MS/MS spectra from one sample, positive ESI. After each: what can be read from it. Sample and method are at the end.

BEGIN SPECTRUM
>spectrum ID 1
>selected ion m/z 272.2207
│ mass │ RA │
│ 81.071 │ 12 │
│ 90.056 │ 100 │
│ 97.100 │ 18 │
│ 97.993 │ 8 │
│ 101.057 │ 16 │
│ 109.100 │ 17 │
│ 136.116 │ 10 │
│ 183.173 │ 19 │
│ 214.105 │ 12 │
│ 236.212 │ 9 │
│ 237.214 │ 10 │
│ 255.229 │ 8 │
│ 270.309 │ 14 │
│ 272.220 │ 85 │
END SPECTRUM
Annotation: Likely formula C15H29NO3 ([M+H]+, ion C15H30NO3+). Class: Carboxylic acids and derivatives. Retention 5.8 min.
Chance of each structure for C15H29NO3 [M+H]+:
2-(dodecanoylamino)propanoic acid, CCCCCCCCCCCC(=O)NC(C)C(=O)O (0.22)
N-Dodecanoyl-N-methylglycine, CCCCCCCCCCCC(=O)N(C)CC(=O)O (0.04)
other (0.74)
Annotated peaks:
81.071 C6H9+ (loss of C9H21NO3)
90.056 C3H8NO2+ (loss of C12H22O)
183.173 C12H23O+ (loss of C3H7NO2)
272.220 precursor

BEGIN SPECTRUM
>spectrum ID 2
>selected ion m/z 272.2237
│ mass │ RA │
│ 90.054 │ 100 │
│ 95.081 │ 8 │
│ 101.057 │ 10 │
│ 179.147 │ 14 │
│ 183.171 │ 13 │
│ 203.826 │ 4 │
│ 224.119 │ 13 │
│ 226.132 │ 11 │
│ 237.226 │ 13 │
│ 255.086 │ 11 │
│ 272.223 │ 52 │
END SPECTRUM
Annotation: Likely formula C15H29NO3 ([M+H]+, ion C15H30NO3+). Class: Carboxylic acids and derivatives. A better scan would help confirm this. Retention 5.8 min.
Chance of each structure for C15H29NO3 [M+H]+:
N-Dodecanoyl-N-methylglycine, CCCCCCCCCCCC(=O)N(C)CC(=O)O (0.37)
2-(dodecanoylamino)propanoic acid, CCCCCCCCCCCC(=O)NC(C)C(=O)O (0.12)
3-(dodecanoylamino)propanoic acid, CCCCCCCCCCCC(=O)NCCC(=O)O (0.04)
other (0.47)
Annotated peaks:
90.054 C3H8NO2+ (loss of C12H22O)
272.223 precursor

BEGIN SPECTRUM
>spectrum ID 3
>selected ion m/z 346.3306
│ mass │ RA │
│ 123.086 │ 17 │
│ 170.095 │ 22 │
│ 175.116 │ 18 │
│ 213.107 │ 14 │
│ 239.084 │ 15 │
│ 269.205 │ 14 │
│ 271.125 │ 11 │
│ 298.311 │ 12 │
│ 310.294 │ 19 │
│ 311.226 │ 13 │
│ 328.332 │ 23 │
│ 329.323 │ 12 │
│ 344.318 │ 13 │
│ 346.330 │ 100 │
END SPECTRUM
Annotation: Tentative composition C20H44NO3+. A better scan would help confirm this. Retention 5.8 min.

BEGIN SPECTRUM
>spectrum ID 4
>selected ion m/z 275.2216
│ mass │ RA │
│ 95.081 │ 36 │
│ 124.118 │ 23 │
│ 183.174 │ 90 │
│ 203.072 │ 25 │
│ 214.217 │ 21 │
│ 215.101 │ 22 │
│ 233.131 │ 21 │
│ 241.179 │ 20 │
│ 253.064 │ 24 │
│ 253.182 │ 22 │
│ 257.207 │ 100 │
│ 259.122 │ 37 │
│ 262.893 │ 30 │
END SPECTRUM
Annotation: The ion is C15H31O4+. Much of the strong signal is not assigned to this ion. Retention 5.8 min.

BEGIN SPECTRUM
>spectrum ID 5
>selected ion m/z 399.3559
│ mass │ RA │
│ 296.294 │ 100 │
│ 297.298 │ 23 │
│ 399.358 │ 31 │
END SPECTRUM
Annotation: Likely pendecamaine, CCCCCCCCCCCCCCCC(=O)NCCC[N+](C)(C)CC(=O)[O-] or a close isomer (C23H46N2O3, [M+H]+). Retention 5.8 min.
Chance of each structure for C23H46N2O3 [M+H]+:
pendecamaine, CCCCCCCCCCCCCCCC(=O)NCCC[N+](C)(C)CC(=O)[O-] (0.80)
other (0.20)
Annotated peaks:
296.294 C19H38NO+ (loss of C4H9NO2)
399.358 precursor

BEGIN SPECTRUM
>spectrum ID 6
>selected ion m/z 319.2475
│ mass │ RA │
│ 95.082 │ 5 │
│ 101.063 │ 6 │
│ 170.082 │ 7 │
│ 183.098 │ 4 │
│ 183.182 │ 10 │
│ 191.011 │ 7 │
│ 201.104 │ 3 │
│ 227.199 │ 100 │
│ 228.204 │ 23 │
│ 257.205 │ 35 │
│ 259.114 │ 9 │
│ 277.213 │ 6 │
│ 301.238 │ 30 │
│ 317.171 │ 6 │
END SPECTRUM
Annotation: Tentative composition C17H35O5+. A better scan would help confirm this. Retention 5.9 min.

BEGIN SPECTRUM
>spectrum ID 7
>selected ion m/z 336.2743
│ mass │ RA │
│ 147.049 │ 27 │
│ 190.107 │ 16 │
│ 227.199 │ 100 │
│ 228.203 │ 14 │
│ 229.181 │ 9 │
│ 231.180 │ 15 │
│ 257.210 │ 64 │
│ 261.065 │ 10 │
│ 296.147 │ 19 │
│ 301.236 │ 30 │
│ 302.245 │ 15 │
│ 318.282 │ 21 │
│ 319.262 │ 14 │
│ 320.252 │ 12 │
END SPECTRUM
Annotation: Tentative composition C17H38NO5+. Retention 5.9 min.
Chance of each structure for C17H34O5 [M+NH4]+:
[2-hydroxy-3-(2-hydroxyethoxy)propyl] dodecanoate, CCCCCCCCCCCC(=O)OCC(O)COCCO (0.18)
other (0.82)
Annotated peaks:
227.199 C14H27O2+ (loss of C3H11NO3)
257.210 C15H29O3+ (loss of C2H9NO2)
301.236 C17H33O4+ (loss of H2O + NH3)

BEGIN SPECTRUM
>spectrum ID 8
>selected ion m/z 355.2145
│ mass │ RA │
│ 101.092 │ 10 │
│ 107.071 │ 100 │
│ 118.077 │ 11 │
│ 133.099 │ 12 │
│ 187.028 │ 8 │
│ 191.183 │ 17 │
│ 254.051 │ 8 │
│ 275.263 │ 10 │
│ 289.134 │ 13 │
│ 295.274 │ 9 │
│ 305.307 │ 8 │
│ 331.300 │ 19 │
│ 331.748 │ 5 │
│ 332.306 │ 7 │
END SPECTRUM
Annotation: Likely 2-(2-dodecoxyethoxy)ethyl hydrogen sulfate, CCCCCCCCCCCCOCCOCCOS(=O)(=O)O or a close isomer (C16H34O6S, [M+H]+). Class: Organic sulfuric acids and derivatives. A better scan would help confirm this. Retention 5.9 min.
Chance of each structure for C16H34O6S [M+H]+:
2-(2-dodecoxyethoxy)ethyl hydrogen sulfate, CCCCCCCCCCCCOCCOCCOS(=O)(=O)O (0.71)
other (0.29)
Annotated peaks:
107.071 C4H11O3+
118.077 C9H10+•

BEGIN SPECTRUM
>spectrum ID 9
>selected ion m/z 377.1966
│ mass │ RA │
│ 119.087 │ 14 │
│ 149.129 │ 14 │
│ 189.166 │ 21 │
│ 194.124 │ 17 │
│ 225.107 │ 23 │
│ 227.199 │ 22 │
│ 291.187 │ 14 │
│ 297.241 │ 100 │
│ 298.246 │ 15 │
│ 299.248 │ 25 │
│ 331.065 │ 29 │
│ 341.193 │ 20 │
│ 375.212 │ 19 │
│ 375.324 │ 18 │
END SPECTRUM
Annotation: Tentative composition C16H34NaO6S+. Retention 5.9 min.

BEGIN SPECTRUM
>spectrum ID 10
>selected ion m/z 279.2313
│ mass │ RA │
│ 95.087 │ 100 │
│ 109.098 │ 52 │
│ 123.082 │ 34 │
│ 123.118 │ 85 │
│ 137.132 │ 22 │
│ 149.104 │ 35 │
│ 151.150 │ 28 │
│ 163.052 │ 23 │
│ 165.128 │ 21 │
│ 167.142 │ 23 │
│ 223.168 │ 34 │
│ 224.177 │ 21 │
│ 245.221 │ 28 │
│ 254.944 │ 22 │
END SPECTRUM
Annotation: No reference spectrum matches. No confident formula. Losses from the precursor: C4H8 to 223.168. By mass alone: 165.128 C11H17O+, 123.118 C9H15+. Retention 5.9 min.

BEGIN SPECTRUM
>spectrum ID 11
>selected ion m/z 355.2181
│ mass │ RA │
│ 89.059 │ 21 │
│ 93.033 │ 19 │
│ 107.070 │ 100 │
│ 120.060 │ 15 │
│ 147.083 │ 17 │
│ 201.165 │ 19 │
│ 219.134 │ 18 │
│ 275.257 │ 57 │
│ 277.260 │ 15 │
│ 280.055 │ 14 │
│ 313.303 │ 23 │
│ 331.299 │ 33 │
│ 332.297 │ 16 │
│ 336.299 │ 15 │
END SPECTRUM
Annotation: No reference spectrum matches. No confident formula. By mass alone: 107.070 C4H11O3+, 89.059 C4H9O2+. Retention 5.9 min.

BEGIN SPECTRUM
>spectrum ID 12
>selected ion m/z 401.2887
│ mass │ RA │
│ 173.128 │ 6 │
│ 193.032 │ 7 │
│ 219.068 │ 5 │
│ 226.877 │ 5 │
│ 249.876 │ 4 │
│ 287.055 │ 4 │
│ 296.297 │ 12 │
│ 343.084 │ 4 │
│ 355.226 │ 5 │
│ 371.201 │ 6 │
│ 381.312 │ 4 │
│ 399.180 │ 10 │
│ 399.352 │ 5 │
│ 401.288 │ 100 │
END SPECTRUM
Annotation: Tentative composition C20H42NaO6+. This ion alone may not settle the call. Retention 5.9 min.

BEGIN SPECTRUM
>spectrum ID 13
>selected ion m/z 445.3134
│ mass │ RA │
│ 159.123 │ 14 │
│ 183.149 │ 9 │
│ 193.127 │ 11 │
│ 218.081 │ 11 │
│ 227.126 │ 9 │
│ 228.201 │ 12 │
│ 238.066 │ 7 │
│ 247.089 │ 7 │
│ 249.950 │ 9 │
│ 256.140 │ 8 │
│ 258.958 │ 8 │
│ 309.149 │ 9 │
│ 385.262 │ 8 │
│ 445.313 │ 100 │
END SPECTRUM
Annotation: The ion is C22H46NaO7+. This ion alone may not settle the call. Retention 5.9 min.

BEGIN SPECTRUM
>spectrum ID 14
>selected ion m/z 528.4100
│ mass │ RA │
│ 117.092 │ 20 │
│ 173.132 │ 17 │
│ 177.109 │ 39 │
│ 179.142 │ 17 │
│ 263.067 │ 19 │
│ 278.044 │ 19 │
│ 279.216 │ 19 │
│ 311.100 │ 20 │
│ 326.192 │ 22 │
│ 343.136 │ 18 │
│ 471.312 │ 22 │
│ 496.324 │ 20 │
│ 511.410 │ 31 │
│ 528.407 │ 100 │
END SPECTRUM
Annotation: Tentative composition C26H58NO9+. A better scan would help confirm this. Much of the strong signal is not assigned to this ion. Retention 5.9 min.

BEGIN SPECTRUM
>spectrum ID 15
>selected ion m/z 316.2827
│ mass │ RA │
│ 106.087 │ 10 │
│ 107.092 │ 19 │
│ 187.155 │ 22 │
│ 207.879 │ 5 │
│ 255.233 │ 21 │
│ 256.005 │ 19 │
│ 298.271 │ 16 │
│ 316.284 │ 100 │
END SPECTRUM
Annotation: Tentative composition C18H38NO3+. Retention 6.0 min.

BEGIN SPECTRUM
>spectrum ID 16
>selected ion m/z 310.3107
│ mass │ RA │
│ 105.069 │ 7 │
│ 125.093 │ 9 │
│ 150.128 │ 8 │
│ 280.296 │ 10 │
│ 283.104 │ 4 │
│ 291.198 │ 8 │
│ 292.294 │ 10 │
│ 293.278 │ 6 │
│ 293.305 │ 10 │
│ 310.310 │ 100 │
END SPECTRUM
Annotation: Tentative composition C20H40NO+. A better scan would help confirm this. Retention 6.0 min.

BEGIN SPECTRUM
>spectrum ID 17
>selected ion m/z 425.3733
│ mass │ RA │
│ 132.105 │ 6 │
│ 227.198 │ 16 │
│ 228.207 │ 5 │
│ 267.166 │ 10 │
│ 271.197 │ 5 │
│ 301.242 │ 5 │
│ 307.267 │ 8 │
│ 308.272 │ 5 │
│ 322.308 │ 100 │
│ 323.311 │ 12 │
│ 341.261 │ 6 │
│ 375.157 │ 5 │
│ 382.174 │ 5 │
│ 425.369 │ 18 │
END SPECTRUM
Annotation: Tentative composition C25H49N2O3+. Retention 6.0 min.
Chance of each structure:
CCCCCCCCC=CCCCCCCCC(=O)NCCC[N+](C)(C)CC(=O)[O-] as [M+H]+ (0.44)
CCCCCCCCC=CCCCCCCCC(=O)NCCC[N+](C)(C)CC(=O)O as [M]+ (0.06)
other (0.50)
Annotated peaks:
322.308 C21H40NO+ (loss of C4H9NO2)
425.369 precursor

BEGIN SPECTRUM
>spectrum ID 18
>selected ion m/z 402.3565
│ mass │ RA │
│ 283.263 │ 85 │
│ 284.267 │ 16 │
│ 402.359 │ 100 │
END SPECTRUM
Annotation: [M]+ of C23H48NO4; a weak lead is 2-hexadecanoyloxyethyl-bis(2-hydroxyethyl)-methylazanium, CCCCCCCCCCCCCCCC(=O)OCC[N+](C)(CCO)CCO or something close to it. Retention 6.0 min.
Chance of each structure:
2-hexadecanoyloxyethyl-bis(2-hydroxyethyl)-methylazanium, CCCCCCCCCCCCCCCC(=O)OCC[N+](C)(CCO)CCO as [M]+ (0.70)
2-[2-[2-(methylamino)ethoxy]ethoxy]ethyl hexadecanoate, CCCCCCCCCCCCCCCC(=O)OCCOCCOCCNC as [M+H]+ (0.03)
other (0.27)
Annotated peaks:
283.263 C18H35O2+ (loss of C5H13NO2)
402.359 precursor

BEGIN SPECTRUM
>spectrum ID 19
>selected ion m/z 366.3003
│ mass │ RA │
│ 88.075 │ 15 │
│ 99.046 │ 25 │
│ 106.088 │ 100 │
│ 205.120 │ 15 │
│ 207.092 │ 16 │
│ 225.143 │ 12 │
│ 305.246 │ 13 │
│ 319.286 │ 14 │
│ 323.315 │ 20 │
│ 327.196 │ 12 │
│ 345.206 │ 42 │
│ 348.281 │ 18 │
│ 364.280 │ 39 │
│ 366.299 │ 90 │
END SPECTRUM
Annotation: Tentative composition C22H40NO3+. Retention 6.0 min.

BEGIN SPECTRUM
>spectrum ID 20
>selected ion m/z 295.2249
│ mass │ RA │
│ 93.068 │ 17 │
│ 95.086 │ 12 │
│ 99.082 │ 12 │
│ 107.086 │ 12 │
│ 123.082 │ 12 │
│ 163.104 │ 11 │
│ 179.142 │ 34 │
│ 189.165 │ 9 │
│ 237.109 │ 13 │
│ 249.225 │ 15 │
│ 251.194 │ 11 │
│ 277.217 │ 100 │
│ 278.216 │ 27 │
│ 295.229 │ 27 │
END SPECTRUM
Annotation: Tentative composition C18H31O3+. Retention 6.1 min.
Annotated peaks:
95.086 C7H11+
99.082 C6H11O+ (loss of C12H20O2)
107.086 C8H11+ (loss of C10H20O3)
179.142 C12H19O+ (loss of C6H12O2)
189.165 C14H21+ (loss of C4H10O3)
277.217 C18H29O2+ (loss of H2O)
295.229 precursor

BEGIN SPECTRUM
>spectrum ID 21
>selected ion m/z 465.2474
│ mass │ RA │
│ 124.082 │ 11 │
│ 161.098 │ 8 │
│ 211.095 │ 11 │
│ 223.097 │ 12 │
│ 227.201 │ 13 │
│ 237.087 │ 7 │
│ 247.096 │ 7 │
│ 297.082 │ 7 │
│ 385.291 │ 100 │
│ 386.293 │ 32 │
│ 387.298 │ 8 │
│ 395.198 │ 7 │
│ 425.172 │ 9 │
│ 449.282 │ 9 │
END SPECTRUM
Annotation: [M+Na]+ of C20H42O8S; a weak lead is CCCCCCCCCCCCOCCOCCOCCOCCOS(=O)(=O)O or something close to it. A better scan would help confirm this. Retention 6.1 min.
Chance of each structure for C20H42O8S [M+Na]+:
CCCCCCCCCCCCOCCOCCOCCOCCOS(=O)(=O)O (0.59)
other (0.41)
Annotated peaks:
161.098 C8H17OS+
223.097 C12H15O4+
227.201 C14H27O2+
385.291 C20H42NaO5+ (loss of SO3)

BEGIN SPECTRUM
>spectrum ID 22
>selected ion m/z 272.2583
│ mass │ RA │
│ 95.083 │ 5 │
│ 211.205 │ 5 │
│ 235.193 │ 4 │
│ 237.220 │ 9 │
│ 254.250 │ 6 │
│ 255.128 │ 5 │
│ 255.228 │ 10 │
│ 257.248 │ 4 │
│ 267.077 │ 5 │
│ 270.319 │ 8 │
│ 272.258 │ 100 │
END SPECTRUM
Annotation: The ion is C16H34NO2+. Retention 6.1 min.

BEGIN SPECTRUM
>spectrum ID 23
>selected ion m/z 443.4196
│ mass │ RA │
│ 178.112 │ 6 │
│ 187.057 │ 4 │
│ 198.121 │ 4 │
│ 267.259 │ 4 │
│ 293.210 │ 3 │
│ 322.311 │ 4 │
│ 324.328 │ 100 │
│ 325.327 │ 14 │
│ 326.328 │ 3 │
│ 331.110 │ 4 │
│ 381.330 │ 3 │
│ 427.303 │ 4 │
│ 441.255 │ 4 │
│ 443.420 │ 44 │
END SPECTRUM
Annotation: Tentative composition C26H55N2O3+. Class: Fatty Acyls. Retention 6.1 min.
Chance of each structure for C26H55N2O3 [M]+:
CCCCCCCCCCCCCCCCCC(=O)NCCC[N+](C)(C)CC(O)CO (0.49)
other (0.51)
Annotated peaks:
324.328 C21H42NO+ (loss of C5H13NO2)
443.420 precursor

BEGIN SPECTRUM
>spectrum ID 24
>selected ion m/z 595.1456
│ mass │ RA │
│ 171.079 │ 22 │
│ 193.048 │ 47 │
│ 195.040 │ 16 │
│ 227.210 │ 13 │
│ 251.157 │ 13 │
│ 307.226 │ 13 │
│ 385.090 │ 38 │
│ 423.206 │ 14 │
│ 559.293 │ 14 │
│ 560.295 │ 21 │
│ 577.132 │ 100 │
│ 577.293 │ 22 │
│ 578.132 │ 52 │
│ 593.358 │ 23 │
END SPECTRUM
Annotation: Tentative composition C30H27O13+. A better scan would help confirm this. Much of the strong signal is not assigned to this ion. Retention 6.1 min.

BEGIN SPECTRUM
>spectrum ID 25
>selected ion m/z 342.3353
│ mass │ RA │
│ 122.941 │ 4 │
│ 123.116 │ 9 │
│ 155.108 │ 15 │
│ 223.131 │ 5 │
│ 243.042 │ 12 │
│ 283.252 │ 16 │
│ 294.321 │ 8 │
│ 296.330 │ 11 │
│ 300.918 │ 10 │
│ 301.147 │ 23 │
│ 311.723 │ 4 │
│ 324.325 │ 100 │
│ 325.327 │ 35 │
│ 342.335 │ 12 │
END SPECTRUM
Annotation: The ion is C21H44NO2+. A better scan would help confirm this. Retention 6.2 min.
Annotated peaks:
123.116 C9H15+
296.330 C20H42N+ (loss of CH2O2)
324.325 C21H42NO+ (loss of H2O)
342.335 precursor

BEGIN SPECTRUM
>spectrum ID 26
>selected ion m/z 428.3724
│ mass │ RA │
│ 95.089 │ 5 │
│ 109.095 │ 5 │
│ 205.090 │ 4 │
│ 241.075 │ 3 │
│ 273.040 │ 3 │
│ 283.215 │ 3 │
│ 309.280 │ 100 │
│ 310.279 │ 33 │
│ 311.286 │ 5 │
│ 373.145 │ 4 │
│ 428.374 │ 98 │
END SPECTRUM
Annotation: The ion is C25H50NO4+. A better scan would help confirm this. Retention 6.2 min.
Annotated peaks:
309.280 C20H37O2+ (loss of C5H13NO2)

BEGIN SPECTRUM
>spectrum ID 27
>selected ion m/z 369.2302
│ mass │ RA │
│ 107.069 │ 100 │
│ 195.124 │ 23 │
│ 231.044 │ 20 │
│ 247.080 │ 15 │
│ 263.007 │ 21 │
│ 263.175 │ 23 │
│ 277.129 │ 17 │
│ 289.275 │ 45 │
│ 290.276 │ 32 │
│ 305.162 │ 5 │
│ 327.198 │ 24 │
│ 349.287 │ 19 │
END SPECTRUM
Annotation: Tentative composition C17H37O6S+. A better scan would help confirm this. Retention 6.2 min.

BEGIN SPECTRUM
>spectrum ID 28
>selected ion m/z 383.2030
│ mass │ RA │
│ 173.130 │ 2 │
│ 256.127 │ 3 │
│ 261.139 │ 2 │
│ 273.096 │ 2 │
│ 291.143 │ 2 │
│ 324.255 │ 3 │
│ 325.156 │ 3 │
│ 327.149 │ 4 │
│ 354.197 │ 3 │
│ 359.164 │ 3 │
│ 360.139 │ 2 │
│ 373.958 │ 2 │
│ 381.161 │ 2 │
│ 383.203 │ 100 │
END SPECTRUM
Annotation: Tentative composition C18H32NaO7+. A better scan would help confirm this. Retention 6.3 min.

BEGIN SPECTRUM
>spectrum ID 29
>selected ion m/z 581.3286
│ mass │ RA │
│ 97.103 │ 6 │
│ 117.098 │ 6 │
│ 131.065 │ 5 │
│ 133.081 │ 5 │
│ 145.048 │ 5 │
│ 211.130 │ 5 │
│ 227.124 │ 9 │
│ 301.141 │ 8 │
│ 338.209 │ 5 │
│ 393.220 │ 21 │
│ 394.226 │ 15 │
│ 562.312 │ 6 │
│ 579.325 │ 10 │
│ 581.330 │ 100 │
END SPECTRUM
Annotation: Tentative composition C29H50NaO10+. This ion alone may not settle the call. Retention 6.3 min.

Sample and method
Organism or sample type: Homo sapiens
Instrument: maXis
Preparation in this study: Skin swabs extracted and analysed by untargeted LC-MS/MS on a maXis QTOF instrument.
Clinical group: psoriasis
Material: skin swab
Study: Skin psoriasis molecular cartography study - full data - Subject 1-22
